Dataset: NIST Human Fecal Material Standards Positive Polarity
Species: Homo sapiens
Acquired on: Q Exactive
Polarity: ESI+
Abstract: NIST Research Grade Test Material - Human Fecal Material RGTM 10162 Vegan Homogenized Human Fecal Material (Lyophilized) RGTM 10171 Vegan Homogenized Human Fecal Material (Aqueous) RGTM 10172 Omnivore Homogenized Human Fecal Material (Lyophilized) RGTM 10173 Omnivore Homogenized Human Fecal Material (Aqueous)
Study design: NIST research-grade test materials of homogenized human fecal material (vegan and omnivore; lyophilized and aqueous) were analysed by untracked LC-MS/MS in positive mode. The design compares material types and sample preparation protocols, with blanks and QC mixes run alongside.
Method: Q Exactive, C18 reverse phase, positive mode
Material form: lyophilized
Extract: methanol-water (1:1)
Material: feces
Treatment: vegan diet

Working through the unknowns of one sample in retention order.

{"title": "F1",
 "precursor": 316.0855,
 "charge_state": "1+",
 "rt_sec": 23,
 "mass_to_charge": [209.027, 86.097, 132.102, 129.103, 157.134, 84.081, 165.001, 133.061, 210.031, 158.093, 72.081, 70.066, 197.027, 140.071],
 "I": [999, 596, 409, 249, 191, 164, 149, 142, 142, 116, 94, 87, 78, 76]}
Fragments with one fitting formula: 140.071 C7H10NO2+, 132.102 C6H14NO2+, 86.097 C5H12N+, 84.081 C5H10N+, 72.081 C4H10N+, 70.066 C4H8N+. Possible markers: 86.097 (leucine or isoleucine immonium), 84.081 (lysine or pipecolate immonium). No formula scored well. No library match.

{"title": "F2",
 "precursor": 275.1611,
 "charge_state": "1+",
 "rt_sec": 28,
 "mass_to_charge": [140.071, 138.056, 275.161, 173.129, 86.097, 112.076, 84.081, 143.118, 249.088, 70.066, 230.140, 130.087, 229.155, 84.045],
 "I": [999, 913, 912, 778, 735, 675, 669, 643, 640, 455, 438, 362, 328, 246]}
Likely formula C12H22N2O5 ([M+H]+, ion C12H23N2O5+). Class: Carboxylic acids and derivatives.
Assigned peaks: 275.161 precursor | 230.140 C11H20NO4+ | 229.155 C11H21N2O3+ | 173.129 C8H17N2O2+ | 143.118 C7H15N2O+ | 140.071 C7H10NO2+ | 138.056 C7H8NO2+ | 130.087 C6H12NO2+ | 112.076 C6H10NO+ | 86.097 C5H12N+ | 84.081 C5H10N+ | 84.045 C4H6NO+ | 70.066 C4H8N+

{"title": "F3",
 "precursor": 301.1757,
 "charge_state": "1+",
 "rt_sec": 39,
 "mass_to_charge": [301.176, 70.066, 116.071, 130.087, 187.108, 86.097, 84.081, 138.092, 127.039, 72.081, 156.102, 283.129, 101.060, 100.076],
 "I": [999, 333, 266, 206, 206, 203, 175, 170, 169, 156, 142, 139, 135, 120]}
Candidate ion formulas, none certain: C14H25N2O5+ (score 0.74, explains 95%). The first would be C14H24N2O5 as [M+H]+. If C14H25N2O5+: assigned ions: 187.108 C8H15N2O3+, 156.102 C8H14NO2+, 138.092 C8H12NO+, 130.087 C6H12NO2+, 127.039 C6H7O3+, 116.071 C5H10NO2+, 101.060 C5H9O2+, 100.076 C5H10NO+, 86.097 C5H12N+, 84.081 C5H10N+, 72.081 C4H10N+, 70.066 C4H8N+. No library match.

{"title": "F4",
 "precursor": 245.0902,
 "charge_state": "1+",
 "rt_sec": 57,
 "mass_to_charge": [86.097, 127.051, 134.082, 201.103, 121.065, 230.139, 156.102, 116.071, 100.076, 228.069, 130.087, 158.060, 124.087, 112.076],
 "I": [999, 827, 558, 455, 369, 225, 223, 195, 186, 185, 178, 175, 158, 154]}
[M+Na]+ of C11H14N2O3; probably Glycyl-phenylalanine, NCC(=O)NC(Cc1ccccc1)C(=O)O or a near isomer. This ion alone may not settle the call.
Assigned peaks: 158.060 C10H8NO+ | 134.082 C5H12NO3+ | 130.087 C6H12NO2+ | 127.051 C5H7N2O2+ | 121.065 C8H9O+ | 116.071 C5H10NO2+ | 112.076 C6H10NO+ | 100.076 C5H10NO+ | 86.097 C5H12N+

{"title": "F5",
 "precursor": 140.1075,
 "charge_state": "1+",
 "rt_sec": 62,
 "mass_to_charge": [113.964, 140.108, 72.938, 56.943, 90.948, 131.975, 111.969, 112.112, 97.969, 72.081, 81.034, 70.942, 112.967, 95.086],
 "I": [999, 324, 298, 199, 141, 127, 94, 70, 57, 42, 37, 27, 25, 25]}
Ion formula probably C8H14NO+. This ion alone may not settle the call. Much of the strong signal is not assigned to this ion.

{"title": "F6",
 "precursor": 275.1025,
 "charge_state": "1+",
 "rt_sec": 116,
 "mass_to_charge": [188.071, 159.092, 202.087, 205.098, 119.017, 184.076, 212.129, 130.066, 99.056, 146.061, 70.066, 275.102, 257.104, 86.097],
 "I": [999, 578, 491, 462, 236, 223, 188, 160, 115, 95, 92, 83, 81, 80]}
Fragments with one fitting formula: 159.092 C10H11N2+, 130.066 C9H8N+, 99.056 C4H7N2O+, 86.097 C5H12N+, 70.066 C4H8N+. Possible markers: 159.092 (tryptophan immonium), 130.066 (indole methylene). Candidate ion formulas, none certain: C14H15N2O4+ (score 0.40, explains 73%). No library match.

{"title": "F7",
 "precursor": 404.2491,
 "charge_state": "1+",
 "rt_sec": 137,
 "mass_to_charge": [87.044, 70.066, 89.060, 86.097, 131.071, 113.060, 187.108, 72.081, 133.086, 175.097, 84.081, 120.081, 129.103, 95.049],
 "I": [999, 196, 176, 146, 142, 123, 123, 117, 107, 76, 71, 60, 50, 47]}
Fragments with one fitting formula: 133.086 C6H13O3+, 131.071 C6H11O3+, 129.103 C6H13N2O+, 120.081 C8H10N+, 113.060 C6H9O2+, 89.060 C4H9O2+, 87.044 C4H7O2+, 86.097 C5H12N+, 84.081 C5H10N+, 72.081 C4H10N+, 70.066 C4H8N+. Possible markers: 89.060 (polyethylene glycol unit), 70.066 (proline immonium). No formula scored well. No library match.

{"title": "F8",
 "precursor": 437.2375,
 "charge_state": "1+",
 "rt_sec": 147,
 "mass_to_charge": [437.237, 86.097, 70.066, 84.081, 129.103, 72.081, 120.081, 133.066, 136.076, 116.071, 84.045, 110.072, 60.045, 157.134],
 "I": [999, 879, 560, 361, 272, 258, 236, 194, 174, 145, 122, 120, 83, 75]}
Fragments with one fitting formula: 157.134 C8H17N2O+, 136.076 C8H10NO+, 129.103 C6H13N2O+, 120.081 C8H10N+, 116.071 C5H10NO2+, 110.072 C5H8N3+, 86.097 C5H12N+, 84.081 C5H10N+, 84.045 C4H6NO+, 72.081 C4H10N+, 70.066 C4H8N+, 60.045 C2H6NO+. Possible markers: 136.076 (tyrosine immonium), 120.081 (phenylalanine immonium), 86.097 (leucine or isoleucine immonium). No formula scored well. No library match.

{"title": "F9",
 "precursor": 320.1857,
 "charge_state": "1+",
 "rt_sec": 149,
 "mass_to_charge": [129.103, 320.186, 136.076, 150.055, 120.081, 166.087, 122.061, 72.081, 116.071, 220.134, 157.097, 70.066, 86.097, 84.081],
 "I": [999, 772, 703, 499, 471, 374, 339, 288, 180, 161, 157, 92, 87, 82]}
Ion formula C18H26NO4+; adduct and structure open.
Assigned peaks: 320.186 precursor | 220.134 C13H18NO2+ | 166.087 C9H12NO2+ | 150.055 C8H8NO2+ | 136.076 C8H10NO+ | 122.061 C7H8NO+ | 120.081 C8H10N+ | 116.071 C5H10NO2+ | 86.097 C5H12N+ | 84.081 C5H10N+ | 72.081 C4H10N+ | 70.066 C4H8N+

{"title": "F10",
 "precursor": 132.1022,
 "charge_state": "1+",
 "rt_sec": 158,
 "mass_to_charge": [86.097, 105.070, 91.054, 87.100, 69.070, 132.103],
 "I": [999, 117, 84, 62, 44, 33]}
[M+H]+ of C6H13NO2; a weak lead is Leucine, CC(C)CC(N)C(=O)O or something close to it. Class: Carboxylic acids and derivatives.
Assigned peaks: 132.103 precursor | 86.097 C5H12N+ | 69.070 C5H9+
Structure candidates for C6H13NO2 [M+H]+, most likely first: Leucine, CC(C)CC(N)C(=O)O (0.61) | Isoleucine, CCC(C)C(N)C(=O)O (0.05) | not listed (0.34)

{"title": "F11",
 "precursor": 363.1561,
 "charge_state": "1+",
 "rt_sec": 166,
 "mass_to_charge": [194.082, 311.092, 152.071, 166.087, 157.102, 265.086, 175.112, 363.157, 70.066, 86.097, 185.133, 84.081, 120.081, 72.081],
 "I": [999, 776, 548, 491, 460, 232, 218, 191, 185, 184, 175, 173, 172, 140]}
Ion formula probably C18H23N2O6+.
Assigned peaks: 363.157 precursor | 265.086 C17H13O3+ | 194.082 C10H12NO3+ | 185.133 C14H17+ | 175.112 C12H15O+ | 166.087 C9H12NO2+ | 157.102 C12H13+ | 152.071 C8H10NO2+ | 120.081 C8H10N+ | 86.097 C5H12N+ | 84.081 C5H10N+ | 72.081 C4H10N+ | 70.066 C4H8N+

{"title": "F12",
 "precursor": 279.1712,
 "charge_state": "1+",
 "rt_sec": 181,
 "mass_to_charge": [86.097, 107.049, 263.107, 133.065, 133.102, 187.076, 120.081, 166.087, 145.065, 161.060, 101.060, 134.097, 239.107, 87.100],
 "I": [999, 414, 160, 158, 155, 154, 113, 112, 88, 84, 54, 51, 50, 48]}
Likely formula C15H22N2O3 ([M+H]+, ion C15H23N2O3+).
Assigned peaks: 187.076 C12H11O2+ | 166.087 C9H12NO2+ | 161.060 C10H9O2+ | 145.065 C10H9O+ | 134.097 C9H12N+ | 133.102 C10H13+ | 133.065 C9H9O+ | 120.081 C8H10N+ | 107.049 C7H7O+ | 101.060 C5H9O2+ | 86.097 C5H12N+
Structure candidates for C15H22N2O3 [M+H]+, most likely first: H-Leu-Phe-OH, CC(C)CC(N)C(=O)NC(Cc1ccccc1)C(=O)O (0.07) | H-Ile-Phe, CCC(C)C(N)C(=O)NC(Cc1ccccc1)C(=O)O (0.06) | not listed (0.87)

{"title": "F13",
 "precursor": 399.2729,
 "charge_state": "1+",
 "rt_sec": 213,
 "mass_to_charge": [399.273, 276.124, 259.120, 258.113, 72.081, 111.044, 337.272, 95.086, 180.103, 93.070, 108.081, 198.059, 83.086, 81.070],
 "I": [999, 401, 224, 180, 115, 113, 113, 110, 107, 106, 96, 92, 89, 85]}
Fragments with one fitting formula: 111.044 C6H7O2+, 108.081 C7H10N+, 95.086 C7H11+, 93.070 C7H9+, 83.086 C6H11+, 81.070 C6H9+, 72.081 C4H10N+. No formula scored well. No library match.

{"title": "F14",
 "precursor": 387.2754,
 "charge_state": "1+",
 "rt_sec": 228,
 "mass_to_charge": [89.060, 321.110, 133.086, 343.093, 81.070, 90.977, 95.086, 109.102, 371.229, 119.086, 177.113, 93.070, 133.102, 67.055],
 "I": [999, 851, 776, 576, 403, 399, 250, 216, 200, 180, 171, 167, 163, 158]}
Likely formula C21H38O6 ([M+H]+, ion C21H39O6+). This ion alone may not settle the call.
Assigned peaks: 133.102 C10H13+ | 119.086 C9H11+ | 109.102 C8H13+ | 95.086 C7H11+ | 93.070 C7H9+ | 81.070 C6H9+ | 67.055 C5H7+

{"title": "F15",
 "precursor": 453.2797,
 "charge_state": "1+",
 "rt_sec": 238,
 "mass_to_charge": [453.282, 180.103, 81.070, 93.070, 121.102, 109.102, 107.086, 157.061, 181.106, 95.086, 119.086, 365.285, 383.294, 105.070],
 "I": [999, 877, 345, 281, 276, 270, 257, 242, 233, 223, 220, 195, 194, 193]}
Fragments with one fitting formula: 157.061 C6H9N2O3+, 121.102 C9H13+, 119.086 C9H11+, 109.102 C8H13+, 107.086 C8H11+, 105.070 C8H9+, 95.086 C7H11+, 93.070 C7H9+, 81.070 C6H9+. Candidate ion formulas, none certain: C24H41N2O4S+ (score 0.41, explains 91%). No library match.

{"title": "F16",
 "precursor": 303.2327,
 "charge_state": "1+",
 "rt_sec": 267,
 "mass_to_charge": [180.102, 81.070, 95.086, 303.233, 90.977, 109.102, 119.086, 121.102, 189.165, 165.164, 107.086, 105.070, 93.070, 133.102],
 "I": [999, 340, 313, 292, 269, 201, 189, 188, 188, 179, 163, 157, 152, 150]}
Ion formula C20H31O2+; adduct and structure open.
Assigned peaks: 303.233 precursor | 189.165 C14H21+ | 165.164 C12H21+ | 133.102 C10H13+ | 121.102 C9H13+ | 119.086 C9H11+ | 109.102 C8H13+ | 107.086 C8H11+ | 105.070 C8H9+ | 95.086 C7H11+ | 93.070 C7H9+ | 81.070 C6H9+

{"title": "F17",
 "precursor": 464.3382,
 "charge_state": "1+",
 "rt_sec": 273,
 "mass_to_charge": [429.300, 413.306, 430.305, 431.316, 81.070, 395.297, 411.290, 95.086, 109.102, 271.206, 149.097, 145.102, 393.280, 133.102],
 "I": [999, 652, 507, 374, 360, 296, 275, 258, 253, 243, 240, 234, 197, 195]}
Ion formula probably C27H46NO5+.
Assigned peaks: 429.300 C27H41O4+ | 411.290 C27H39O3+ | 393.280 C27H37O2+ | 271.206 C19H27O+ | 149.097 C10H13O+ | 145.102 C11H13+ | 133.102 C10H13+ | 109.102 C8H13+ | 95.086 C7H11+ | 81.070 C6H9+

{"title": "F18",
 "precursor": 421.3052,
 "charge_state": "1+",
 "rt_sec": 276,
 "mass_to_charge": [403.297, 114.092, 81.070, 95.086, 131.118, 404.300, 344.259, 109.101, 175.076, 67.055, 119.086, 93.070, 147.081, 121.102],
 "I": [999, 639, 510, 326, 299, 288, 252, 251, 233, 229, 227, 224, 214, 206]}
Ion formula probably C24H41N2O4+.
Assigned peaks: 403.297 C24H39N2O3+ | 344.259 C22H34NO2+ | 175.076 C11H11O2+ | 147.081 C10H11O+ | 131.118 C6H15N2O+ | 121.102 C9H13+ | 119.086 C9H11+ | 114.092 C6H12NO+ | 109.101 C8H13+ | 95.086 C7H11+ | 93.070 C7H9+ | 81.070 C6H9+ | 67.055 C5H7+

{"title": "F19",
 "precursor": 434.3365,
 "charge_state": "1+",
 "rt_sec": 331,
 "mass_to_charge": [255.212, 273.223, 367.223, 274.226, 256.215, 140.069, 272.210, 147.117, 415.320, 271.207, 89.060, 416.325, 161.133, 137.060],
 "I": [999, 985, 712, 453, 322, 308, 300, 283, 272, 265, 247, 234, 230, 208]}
Fragments with one fitting formula: 161.133 C12H17+, 147.117 C11H15+, 137.060 C8H9O2+, 89.060 C4H9O2+. Possible markers: 89.060 (polyethylene glycol unit). No formula scored well. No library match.

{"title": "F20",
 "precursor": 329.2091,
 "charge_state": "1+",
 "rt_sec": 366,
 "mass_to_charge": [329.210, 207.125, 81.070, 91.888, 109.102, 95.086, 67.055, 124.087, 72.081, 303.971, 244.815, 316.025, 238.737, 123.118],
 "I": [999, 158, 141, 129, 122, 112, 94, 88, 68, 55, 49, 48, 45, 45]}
Ion formula C19H30NaO3+; adduct and structure open. This ion alone may not settle the call.

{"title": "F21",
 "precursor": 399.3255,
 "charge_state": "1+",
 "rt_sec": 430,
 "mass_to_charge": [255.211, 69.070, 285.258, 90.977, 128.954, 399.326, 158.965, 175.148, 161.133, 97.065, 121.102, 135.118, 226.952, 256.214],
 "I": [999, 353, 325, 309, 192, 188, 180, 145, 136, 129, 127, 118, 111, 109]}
Fragments with one fitting formula: 161.133 C12H17+, 121.102 C9H13+, 97.065 C6H9O+, 69.070 C5H9+. Candidate ion formulas, none certain: C27H43O2+ (score 0.26, explains 67%). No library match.
